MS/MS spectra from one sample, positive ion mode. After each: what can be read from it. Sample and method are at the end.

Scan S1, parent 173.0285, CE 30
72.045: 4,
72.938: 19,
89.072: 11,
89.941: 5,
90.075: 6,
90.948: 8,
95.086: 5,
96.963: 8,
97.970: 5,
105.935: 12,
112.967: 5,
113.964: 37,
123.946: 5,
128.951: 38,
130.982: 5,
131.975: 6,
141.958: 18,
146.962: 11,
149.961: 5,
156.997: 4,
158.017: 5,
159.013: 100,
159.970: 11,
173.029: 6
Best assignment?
Reads as inorganic or metal-containing ion. Confidence 0.80. Elutes at 8.5 min.

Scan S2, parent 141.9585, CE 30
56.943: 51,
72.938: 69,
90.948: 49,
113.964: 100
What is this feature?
Reads as inorganic or metal-containing ion. Confidence 0.80. Elutes at 8.4 min.

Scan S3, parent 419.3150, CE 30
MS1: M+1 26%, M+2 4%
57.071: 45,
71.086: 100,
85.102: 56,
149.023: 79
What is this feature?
Fragments with one fitting formula: 85.102 C6H13+, 71.086 C5H11+. Elutes at 8.5 min.

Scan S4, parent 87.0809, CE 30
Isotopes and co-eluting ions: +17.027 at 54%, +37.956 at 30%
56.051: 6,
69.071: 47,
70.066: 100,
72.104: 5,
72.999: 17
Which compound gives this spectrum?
Mass differences fit H2O to 69.071. Fragments with one fitting formula: 69.071 C5H9+. Elutes at 8.5 min.

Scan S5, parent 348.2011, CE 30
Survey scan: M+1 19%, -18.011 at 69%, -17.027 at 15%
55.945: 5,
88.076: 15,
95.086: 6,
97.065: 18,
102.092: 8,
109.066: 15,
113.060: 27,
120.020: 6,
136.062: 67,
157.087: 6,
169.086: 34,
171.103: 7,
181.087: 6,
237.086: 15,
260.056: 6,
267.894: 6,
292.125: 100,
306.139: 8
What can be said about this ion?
Best ion formula, uncertain: C16H30NO7+. The call may need more than this one scan. Much of the strong signal is not assigned to this ion. Elutes at 8.4 min.

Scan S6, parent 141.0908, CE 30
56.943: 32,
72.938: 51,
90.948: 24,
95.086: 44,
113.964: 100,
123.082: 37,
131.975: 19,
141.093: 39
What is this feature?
C8H13O2+; most likely C8H12O2 as [M+H]+. No structure assigned. Much of the strong signal is not assigned to this ion. Elutes at 8.5 min.

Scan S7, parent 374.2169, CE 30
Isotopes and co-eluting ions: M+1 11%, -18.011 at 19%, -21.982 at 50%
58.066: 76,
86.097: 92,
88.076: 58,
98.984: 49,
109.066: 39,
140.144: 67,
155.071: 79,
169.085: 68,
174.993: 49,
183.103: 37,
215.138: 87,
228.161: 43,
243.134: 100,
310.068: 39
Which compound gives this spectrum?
Best ion formula, uncertain: C18H32NO7+. This scan alone may not settle the call. Confidence 0.73. Elutes at 8.5 min.
Annotated peaks: 228.161 C12H22NO3+ loss of C6H10O4; 183.103 C10H15O3+ loss of C8H17NO4; 155.071 C8H11O3+; 109.066 C7H9O+

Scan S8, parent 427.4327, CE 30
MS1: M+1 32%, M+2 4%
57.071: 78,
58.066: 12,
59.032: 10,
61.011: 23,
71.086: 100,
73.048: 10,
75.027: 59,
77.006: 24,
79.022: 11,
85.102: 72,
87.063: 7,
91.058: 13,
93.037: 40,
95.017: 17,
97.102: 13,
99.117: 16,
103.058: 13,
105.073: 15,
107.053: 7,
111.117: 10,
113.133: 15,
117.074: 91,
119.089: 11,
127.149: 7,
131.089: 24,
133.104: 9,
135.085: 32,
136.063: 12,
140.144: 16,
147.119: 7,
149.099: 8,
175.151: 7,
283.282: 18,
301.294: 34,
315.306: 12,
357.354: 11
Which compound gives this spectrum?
Fragments with one fitting formula: 140.144 C9H18N+, 136.063 C5H6N5+, 127.149 C9H19+, 113.133 C8H17+, 111.117 C8H15+, 99.117 C7H15+, 97.102 C7H13+, 85.102 C6H13+, 71.086 C5H11+, 58.066 C3H8N+. Elutes at 8.5 min.

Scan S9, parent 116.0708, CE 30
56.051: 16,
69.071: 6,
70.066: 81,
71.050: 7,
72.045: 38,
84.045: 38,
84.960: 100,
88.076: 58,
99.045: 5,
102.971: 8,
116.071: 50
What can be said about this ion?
C5H10NO2+; most likely C5H9NO2 as [M+H]+. No structure assigned. Confidence 0.77. Elutes at 8.5 min.
Annotated peaks: 116.071 C5H10NO2+ (precursor); 99.045 C5H7O2+ loss of NH3; 88.076 C4H10NO+ loss of CO; 84.045 C4H6NO+ loss of CH4O; 72.045 C3H6NO+ loss of C2H4O; 71.050 C4H7O+ loss of CH3NO; 70.066 C4H8N+ loss of CH2O2; 56.051 C3H6N+ loss of C2H4O2

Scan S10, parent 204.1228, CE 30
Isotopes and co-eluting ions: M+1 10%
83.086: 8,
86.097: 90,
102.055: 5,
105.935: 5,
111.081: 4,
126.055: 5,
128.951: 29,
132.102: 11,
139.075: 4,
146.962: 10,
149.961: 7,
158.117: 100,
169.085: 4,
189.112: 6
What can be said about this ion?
Composition C9H18NO4+; not identified further. Elutes at 8.4 min.

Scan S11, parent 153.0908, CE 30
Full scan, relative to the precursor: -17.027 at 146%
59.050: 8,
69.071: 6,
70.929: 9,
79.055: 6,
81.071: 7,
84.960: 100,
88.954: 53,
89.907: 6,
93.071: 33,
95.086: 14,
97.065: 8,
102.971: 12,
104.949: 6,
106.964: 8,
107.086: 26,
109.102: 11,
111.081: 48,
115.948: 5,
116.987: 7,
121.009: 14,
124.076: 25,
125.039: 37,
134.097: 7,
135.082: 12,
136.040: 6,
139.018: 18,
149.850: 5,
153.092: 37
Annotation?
C9H13O2+; most likely C9H12O2 as [M+H]+. No structure assigned. Much of the strong signal is not assigned to this ion. Elutes at 8.5 min.

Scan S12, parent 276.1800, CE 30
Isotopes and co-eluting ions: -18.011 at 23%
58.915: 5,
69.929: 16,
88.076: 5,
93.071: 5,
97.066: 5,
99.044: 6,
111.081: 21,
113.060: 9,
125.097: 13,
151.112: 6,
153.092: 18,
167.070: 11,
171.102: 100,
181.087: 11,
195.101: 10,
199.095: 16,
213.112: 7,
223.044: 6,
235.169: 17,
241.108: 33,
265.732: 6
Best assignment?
C13H26NO5+; most likely C13H22O5 as [M+NH4]+. No structure assigned. Confidence 0.84. Elutes at 8.5 min.
Annotated peaks: 181.087 C10H13O3+ loss of C3H13NO2; 171.102 C9H15O3+ loss of C4H11NO2; 151.112 C10H15O+ loss of C3H11NO4; 125.097 C8H13O+ loss of C5H13NO4; 113.060 C6H9O2+ loss of C7H17NO3; 111.081 C7H11O+ loss of C6H15NO4; 99.044 C5H7O2+ loss of C8H19NO3; 93.071 C7H9+ loss of C6H17NO5

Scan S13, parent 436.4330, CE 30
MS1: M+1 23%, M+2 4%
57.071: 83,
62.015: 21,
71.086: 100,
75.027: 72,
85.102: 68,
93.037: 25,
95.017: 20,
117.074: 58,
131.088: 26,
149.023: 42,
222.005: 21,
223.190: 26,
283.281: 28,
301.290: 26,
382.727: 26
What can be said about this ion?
Fragments with one fitting formula: 85.102 C6H13+, 71.086 C5H11+. Elutes at 8.5 min.

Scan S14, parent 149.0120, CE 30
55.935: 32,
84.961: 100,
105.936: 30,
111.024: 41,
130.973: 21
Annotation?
Reads as inorganic or metal-containing ion. Confidence 0.65. Elutes at 8.5 min.

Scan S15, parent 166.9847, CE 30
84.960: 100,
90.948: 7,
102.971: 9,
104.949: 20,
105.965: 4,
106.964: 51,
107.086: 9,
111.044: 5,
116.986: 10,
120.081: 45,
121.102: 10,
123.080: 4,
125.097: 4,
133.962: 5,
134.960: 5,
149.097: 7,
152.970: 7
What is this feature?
Reads as inorganic or metal-containing ion. Confidence 0.80. Elutes at 8.5 min.

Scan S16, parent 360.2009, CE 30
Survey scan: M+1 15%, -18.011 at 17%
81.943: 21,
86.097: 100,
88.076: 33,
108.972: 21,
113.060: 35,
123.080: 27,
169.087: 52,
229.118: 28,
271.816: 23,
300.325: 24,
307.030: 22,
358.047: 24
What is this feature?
Best ion formula, uncertain: C17H30NO7+. Confidence 0.65. Elutes at 8.4 min.
Annotated peaks: 169.087 C9H13O3+ loss of C8H17NO4; 123.080 C8H11O+; 113.060 C6H9O2+; 88.076 C4H10NO+; 86.097 C5H12N+

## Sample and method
Organism or sample type: Homo sapiens
Instrument: Agilent 6545 QTOF
Preparation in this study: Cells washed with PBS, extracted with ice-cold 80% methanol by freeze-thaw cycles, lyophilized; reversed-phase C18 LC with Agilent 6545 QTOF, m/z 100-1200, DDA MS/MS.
Extract: 80% methanol
Genotype: KDM2B knockdown (shKDM2B)
Strain: MDA-MB-231
Material: breast cancer cells
Sample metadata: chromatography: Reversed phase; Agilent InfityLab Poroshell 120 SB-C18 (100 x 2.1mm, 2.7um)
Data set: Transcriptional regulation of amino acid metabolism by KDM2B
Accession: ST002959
